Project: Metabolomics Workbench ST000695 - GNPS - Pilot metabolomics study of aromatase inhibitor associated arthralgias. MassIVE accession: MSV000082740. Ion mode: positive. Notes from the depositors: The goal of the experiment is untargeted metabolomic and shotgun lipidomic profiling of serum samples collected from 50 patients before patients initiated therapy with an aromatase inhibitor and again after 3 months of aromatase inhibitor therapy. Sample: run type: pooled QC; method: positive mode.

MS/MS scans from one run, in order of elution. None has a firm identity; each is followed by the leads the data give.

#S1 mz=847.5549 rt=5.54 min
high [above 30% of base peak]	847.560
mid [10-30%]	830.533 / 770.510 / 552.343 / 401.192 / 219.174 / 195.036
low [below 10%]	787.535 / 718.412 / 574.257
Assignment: Neutral losses: NH3 to 830.533, C2H4O2 to 787.535. Formula: undetermined. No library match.

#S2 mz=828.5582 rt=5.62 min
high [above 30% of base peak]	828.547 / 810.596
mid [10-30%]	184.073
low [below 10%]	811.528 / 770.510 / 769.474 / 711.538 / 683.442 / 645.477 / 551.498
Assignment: Ion formula probably C48H79NO8P+.

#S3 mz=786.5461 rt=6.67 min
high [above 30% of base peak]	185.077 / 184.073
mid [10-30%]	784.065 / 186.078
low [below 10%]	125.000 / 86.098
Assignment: Ion formula probably C42H78N2O9P+. What was isolated is the M+1 isotope of that ion. (p = 0.67)
